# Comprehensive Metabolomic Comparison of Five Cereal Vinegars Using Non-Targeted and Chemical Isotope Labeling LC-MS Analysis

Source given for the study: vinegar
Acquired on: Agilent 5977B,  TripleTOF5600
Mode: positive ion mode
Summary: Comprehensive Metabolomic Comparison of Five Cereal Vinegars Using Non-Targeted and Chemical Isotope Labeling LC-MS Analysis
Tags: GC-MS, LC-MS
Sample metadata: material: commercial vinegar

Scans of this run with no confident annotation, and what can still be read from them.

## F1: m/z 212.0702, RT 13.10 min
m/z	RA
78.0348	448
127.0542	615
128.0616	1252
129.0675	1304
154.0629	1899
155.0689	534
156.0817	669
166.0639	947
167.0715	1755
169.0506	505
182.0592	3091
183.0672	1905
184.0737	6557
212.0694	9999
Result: Neutral losses: CH2O to 182.0592. By mass alone: 156.0817 C11H10N+, 127.0542 C10H7+, 78.0348 C5H4N+.

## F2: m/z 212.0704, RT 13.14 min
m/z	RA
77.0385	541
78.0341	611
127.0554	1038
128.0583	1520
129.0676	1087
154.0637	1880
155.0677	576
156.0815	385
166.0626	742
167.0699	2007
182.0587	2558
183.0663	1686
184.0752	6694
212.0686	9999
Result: Neutral losses: CO to 184.0752. By mass alone: 156.0815 C11H10N+, 127.0554 C10H7+, 78.0341 C5H4N+, 77.0385 C6H5+.

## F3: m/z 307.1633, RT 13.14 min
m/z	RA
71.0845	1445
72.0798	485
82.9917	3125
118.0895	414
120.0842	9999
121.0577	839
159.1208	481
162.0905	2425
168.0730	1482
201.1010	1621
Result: Tentatively acetyl-phenylalanylvaline, CC(=O)NC(Cc1ccccc1)C(=O)NC(C(=O)O)C(C)C or a related isomer (C16H22N2O4, [M+H]+). Much of the strong signal is not assigned to this ion.

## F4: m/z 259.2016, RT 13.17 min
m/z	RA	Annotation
55.0572	2624
57.0599	403
69.0712	823
72.0824	9999
86.0973	9984	C5H12N+
146.1173	3149	C7H16NO2+
160.1325	4533	C8H18NO2+ loss of C5H9NO
185.1653	809	C10H21N2O+ loss of C3H6O2
259.2018	721	C13H27N2O3+ (precursor)
Result: C13H27N2O3+; most likely C13H26N2O3 as [M+H]+. No structure assigned. Likely class: Carboxylic acids and derivatives.
Structure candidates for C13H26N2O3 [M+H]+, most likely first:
CCOC(=O)C(NC(=O)C(N)C(C)CC)C(C)C (in silico) (17%)
something else (83%)

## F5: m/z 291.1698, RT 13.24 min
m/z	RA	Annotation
70.0671	6069
77.0406	763
86.0978	443
103.0543	2019	C8H7+
107.0463	307
118.0659	361
120.0813	8207	C8H10N+
128.0647	428
144.0799	379
144.1018	9999	C7H14NO2+
146.0979	1468
249.1255	597	C13H17N2O3+ loss of C3H6
Result: Best ion formula, uncertain: C16H23N2O3+. This ion alone may not settle the call.

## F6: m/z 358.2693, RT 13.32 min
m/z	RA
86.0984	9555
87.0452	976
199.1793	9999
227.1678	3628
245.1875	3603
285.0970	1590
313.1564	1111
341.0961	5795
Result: The ion is C18H36N3O4+. A better scan would help confirm this.

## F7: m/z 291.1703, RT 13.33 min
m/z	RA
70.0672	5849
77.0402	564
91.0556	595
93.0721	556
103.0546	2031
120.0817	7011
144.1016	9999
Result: By mass alone: 120.0817 C8H10N+, 103.0546 C8H7+.

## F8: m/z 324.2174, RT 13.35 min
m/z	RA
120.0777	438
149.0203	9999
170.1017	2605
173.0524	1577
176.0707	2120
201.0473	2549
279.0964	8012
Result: Best ion formula, uncertain: C18H30NO4+. A better scan would help confirm this. Much of the strong signal is not assigned to this ion.
